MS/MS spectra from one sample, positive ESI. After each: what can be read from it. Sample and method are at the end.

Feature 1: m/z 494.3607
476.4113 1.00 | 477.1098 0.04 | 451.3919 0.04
The ion is C25H53NO6P+. This scan alone may not settle the call. Some main peaks are unassigned, so the spectrum may be mixed. Retention 32.5 min.

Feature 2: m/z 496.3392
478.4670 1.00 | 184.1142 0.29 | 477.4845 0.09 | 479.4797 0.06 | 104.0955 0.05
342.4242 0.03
Best ion formula, uncertain: C24H51NO7P+. Some main peaks are unassigned, so the spectrum may be mixed. Retention 32.5 min.

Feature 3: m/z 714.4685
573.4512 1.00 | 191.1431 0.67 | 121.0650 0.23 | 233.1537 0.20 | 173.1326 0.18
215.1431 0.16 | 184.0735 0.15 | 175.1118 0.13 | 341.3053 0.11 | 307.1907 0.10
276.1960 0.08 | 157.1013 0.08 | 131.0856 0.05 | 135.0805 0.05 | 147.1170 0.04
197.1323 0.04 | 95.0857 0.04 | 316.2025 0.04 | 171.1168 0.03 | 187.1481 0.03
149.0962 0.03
Best ion formula, uncertain: C38H69NO9P+. Estimated probability 0.70. Retention 32.2 min.
Assigned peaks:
95.0857: C7H11+
121.0650: C8H9O+
131.0856: C10H11+
135.0805: C9H11O+
147.1170: C11H15+
157.1013: C12H13+
173.1326: C13H17+
175.1118: C12H15O+
184.0735: C5H15NO4P+
191.1431: C13H19O+
197.1323: C15H17+
215.1431: C15H19O+
233.1537: C15H21O2+
276.1960: C17H26NO2+
307.1907: C18H27O4+
341.3053: C21H41O3+
573.4512: C36H61O5+

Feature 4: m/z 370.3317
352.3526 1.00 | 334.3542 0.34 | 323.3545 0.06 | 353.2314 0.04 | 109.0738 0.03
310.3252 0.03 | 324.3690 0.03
The ion is C22H44NO3+. This scan alone may not settle the call. Some main peaks are unassigned, so the spectrum may be mixed. Retention 32.6 min.

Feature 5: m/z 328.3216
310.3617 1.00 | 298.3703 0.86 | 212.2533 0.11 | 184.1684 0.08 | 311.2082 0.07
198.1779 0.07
Best ion formula, uncertain: C20H42NO2+. Retention 32.3 min.

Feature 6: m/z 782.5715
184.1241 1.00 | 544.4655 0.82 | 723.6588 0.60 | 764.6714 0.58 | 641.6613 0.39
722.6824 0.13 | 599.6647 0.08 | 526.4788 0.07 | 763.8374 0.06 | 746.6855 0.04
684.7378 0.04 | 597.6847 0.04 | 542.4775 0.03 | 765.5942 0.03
A weak lead: PC 36:4, C44H80NO8P, [M+H]+. Estimated probability 0.56. Retention 32.2 min.

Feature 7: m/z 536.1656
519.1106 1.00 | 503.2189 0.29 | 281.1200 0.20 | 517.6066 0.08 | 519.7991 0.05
Likely siloxane background ion. This scan alone may not settle the call. Estimated probability 0.93. Retention 32.8 min.

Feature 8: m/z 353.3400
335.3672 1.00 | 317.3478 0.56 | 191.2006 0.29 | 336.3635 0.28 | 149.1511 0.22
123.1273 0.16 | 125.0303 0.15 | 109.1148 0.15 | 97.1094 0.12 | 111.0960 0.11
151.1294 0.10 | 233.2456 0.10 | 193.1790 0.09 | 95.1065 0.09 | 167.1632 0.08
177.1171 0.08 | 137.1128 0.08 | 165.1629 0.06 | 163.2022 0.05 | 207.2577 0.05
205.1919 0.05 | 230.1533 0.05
The ion is C23H45O2+. This scan alone may not settle the call. Some main peaks are unassigned, so the spectrum may be mixed. Retention 33.1 min.

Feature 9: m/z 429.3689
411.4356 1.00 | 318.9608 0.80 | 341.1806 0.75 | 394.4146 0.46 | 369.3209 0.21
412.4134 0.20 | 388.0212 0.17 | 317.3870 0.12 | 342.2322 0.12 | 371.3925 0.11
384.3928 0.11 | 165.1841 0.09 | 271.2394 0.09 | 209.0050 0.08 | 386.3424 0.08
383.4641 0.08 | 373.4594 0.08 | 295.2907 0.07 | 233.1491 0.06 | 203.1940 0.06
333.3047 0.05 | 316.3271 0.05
Likely siloxane background ion. This scan alone may not settle the call. Estimated probability 0.93. Retention 32.9 min.

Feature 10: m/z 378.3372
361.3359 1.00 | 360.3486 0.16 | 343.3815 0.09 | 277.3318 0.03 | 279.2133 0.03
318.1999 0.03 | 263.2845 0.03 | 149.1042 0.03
Tentative formulas, best first: C24H44NO2+ (26% of fragment height). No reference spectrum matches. Retention 32.2 min.

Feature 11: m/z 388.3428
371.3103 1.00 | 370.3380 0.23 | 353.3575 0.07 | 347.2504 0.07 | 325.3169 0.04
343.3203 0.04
Best ion formula, uncertain: C22H46NO4+. This scan alone may not settle the call. Some main peaks are unassigned, so the spectrum may be mixed. Retention 33.0 min.

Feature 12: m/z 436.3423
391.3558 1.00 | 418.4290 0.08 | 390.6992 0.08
Best ion formula, uncertain: C26H46NO4+. Some main peaks are unassigned, so the spectrum may be mixed. Retention 32.8 min.

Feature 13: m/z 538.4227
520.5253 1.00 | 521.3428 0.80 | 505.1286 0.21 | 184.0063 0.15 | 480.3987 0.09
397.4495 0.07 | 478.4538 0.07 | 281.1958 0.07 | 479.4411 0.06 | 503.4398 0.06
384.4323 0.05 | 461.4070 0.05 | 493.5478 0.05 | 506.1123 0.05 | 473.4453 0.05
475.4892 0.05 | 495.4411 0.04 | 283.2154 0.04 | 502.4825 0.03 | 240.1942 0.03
The ion is C28H61NO6P+. This scan alone may not settle the call. Retention 32.2 min.

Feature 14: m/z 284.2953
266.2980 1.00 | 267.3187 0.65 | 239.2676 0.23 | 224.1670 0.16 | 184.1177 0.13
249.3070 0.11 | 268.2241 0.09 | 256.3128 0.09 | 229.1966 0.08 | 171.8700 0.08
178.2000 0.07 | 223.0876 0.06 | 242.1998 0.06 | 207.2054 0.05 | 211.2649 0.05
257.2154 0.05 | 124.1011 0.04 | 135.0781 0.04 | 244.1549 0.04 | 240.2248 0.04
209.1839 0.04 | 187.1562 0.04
Best ion formula, uncertain: C18H38NO+. Some main peaks are unassigned, so the spectrum may be mixed. Retention 32.7 min.

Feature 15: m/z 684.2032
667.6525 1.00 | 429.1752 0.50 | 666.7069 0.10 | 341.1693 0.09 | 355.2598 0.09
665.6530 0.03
Likely siloxane background ion. This scan alone may not settle the call. Estimated probability 0.93. Retention 32.8 min.

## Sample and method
Sample origin: Mus musculus; MERS coronavirus
Instrument: LTQ Orbitrap Velos
Treatment: icMERS-CoV MA1 infection, 5x10^4 pfu
Time: day 2
Material: lung
Strain: C57BL/6J-hDPP4
Dose: 5x10^4 pfu
Method: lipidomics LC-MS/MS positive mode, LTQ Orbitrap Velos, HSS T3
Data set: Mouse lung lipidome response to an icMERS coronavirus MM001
